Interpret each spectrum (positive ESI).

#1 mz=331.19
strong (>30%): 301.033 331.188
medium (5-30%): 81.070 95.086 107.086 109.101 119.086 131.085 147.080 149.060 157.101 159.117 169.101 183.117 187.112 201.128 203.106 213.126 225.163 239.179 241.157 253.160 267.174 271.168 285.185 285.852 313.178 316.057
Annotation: Fragments with one fitting formula: 169.101 C13H13+, 159.117 C12H15+, 157.101 C12H13+, 131.085 C10H11+, 119.086 C9H11+, 109.101 C8H13+, 107.086 C8H11+, 95.086 C7H11+, 81.070 C6H9+. RT 3.4 min.

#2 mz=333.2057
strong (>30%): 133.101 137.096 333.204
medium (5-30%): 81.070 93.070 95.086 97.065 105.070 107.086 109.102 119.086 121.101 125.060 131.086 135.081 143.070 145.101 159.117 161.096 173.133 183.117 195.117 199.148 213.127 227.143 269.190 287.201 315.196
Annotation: Fragments with one fitting formula: 173.133 C13H17+, 159.117 C12H15+, 145.101 C11H13+, 135.081 C9H11O+, 131.086 C10H11+, 125.060 C7H9O2+, 119.086 C9H11+, 109.102 C8H13+, 107.086 C8H11+, 105.070 C8H9+, 97.065 C6H9O+, 95.086 C7H11+, 93.070 C7H9+, 81.070 C6H9+. RT 3.5 min.

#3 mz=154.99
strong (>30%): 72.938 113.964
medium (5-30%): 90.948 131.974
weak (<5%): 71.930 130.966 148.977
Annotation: Likely inorganic or metal-containing ion. (p = 0.80). RT 3.5 min.

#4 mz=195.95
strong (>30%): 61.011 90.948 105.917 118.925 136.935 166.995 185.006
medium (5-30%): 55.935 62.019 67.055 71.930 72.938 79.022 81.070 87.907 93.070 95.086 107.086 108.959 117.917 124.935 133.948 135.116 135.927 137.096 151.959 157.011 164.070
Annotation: Likely inorganic or metal-containing ion. (p = 0.80). RT 3.4 min.

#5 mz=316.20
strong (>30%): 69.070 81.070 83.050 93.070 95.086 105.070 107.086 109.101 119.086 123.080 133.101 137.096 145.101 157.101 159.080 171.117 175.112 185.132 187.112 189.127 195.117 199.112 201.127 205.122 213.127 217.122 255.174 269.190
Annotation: Ion formula probably C20H27O3+. The selected precursor is its M+1 isotope peak. (p = 0.63). RT 3.4 min.

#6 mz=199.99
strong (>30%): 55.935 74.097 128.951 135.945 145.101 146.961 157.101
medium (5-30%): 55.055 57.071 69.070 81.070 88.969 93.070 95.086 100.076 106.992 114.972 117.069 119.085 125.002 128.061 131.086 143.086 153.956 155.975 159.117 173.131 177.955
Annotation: Probably not a sample metabolite as such: iron adduct ion, FeC4H13O3Cl+. (p = 0.94). RT 3.4 min.

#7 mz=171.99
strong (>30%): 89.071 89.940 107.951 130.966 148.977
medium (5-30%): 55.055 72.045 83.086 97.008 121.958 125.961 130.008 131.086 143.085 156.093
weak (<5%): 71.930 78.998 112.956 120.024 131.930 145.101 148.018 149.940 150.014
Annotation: Likely inorganic or metal-containing ion. (p = 0.80). RT 3.5 min.

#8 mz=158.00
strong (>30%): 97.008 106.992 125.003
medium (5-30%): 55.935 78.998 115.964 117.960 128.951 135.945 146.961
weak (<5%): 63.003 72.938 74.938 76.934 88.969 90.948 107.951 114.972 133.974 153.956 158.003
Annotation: Likely inorganic or metal-containing ion. (p = 0.80). RT 3.5 min.

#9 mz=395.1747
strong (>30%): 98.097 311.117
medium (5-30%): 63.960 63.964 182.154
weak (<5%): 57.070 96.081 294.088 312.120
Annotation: Fragments with one fitting formula: 98.097 C6H12N+. RT 3.5 min.

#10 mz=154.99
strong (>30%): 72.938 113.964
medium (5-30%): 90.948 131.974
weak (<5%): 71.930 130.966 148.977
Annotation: Likely inorganic or metal-containing ion. (p = 0.80). RT 3.5 min.

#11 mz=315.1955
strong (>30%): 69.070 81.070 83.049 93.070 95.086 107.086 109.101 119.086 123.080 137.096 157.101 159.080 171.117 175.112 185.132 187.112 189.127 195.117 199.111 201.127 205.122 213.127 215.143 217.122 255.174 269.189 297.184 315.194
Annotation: Fragments with one fitting formula: 171.117 C13H15+, 119.086 C9H11+, 109.101 C8H13+, 107.086 C8H11+, 95.086 C7H11+, 93.070 C7H9+, 83.049 C5H7O+, 81.070 C6H9+, 69.070 C5H9+. RT 3.4 min.

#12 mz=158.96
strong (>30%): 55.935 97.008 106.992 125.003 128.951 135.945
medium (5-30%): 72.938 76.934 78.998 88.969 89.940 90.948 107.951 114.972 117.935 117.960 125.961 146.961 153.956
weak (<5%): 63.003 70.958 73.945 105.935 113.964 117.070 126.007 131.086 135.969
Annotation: Likely inorganic or metal-containing ion. (p = 0.80). RT 3.5 min.

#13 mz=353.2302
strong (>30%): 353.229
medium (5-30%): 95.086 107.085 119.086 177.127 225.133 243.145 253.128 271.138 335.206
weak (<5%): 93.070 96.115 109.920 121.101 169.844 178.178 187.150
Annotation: Fragments with one fitting formula: 119.086 C9H11+, 107.085 C8H11+, 95.086 C7H11+, 93.070 C7H9+. RT 3.5 min.

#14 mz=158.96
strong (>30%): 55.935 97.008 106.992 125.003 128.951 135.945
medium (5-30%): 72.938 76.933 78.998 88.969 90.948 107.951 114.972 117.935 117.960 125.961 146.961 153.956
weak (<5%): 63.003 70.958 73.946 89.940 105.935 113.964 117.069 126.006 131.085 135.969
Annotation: Likely inorganic or metal-containing ion. (p = 0.80). RT 3.4 min.

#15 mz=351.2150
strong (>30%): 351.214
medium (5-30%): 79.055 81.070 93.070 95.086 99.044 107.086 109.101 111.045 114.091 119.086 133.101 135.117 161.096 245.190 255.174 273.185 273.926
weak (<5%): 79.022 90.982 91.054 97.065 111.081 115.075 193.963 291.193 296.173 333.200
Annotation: Fragments with one fitting formula: 119.086 C9H11+, 111.081 C7H11O+, 111.045 C6H7O2+, 109.101 C8H13+, 107.086 C8H11+, 97.065 C6H9O+, 95.086 C7H11+, 93.070 C7H9+, 91.054 C7H7+, 81.070 C6H9+, 79.055 C6H7+. Often a marker: 91.054 (benzyl or tropylium); isomers are possible. RT 3.5 min.

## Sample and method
Sample origin: Euphorbiaceae
MS platform: Q-Exactive Plus
Preparation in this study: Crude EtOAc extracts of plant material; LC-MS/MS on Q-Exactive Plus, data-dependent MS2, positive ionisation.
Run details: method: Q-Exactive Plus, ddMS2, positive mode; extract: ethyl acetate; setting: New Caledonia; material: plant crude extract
Title: New Caledonian Euphorbiaceae part2
